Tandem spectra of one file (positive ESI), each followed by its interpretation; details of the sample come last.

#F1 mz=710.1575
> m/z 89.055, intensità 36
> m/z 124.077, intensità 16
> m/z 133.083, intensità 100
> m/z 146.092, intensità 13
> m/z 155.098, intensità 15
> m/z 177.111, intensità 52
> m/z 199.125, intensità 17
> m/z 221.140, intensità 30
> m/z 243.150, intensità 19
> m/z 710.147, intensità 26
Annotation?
No annotation. RT 200 s.

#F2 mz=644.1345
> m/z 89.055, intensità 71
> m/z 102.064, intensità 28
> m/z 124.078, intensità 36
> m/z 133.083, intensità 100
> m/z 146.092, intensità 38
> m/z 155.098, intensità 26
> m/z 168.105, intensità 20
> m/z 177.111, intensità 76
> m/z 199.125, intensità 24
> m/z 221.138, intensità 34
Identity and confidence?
Low-mass fragments fit 102.064 C3H8N3O+. RT 198 s.

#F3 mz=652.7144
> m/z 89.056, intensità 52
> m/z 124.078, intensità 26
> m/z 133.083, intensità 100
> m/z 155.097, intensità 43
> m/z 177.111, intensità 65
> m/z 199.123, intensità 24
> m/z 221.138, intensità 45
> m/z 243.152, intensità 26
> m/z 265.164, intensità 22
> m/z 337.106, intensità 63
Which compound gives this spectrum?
Unknown. RT 192 s.

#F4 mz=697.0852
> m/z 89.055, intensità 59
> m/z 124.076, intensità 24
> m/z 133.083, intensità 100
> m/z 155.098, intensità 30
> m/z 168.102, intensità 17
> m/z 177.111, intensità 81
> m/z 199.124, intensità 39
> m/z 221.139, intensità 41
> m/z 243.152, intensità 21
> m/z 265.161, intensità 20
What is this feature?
No annotation. RT 194 s.

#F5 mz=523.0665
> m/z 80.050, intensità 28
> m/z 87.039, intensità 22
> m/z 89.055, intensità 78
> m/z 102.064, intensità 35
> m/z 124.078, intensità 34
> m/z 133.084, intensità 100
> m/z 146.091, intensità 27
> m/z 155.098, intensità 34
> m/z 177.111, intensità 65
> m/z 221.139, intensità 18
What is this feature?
Low-mass fragments fit 102.064 C3H8N3O+, 80.050 C5H6N+. RT 194 s.

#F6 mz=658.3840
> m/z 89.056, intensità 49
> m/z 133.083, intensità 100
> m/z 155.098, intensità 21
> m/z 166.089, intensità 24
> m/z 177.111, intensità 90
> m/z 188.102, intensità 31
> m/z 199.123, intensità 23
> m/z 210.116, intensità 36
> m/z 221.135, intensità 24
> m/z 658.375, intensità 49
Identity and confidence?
No confident match or formula. RT 192 s.

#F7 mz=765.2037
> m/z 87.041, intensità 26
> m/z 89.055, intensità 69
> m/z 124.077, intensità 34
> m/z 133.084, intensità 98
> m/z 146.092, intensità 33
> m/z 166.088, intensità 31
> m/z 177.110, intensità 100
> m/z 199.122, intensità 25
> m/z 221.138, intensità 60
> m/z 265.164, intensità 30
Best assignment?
Unassigned. RT 202 s.

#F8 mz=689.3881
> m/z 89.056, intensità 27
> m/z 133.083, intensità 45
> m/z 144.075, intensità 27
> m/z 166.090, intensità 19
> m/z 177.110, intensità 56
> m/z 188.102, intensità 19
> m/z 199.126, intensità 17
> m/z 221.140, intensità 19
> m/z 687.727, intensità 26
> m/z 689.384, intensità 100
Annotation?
Low-mass fragments fit 144.075 C5H10N3O2+. RT 193 s.

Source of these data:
Organism: Homo sapiens
Mass spectrometer: maXis
This injection: clinical group: healthy; material: skin
Study: DrugMetabolism
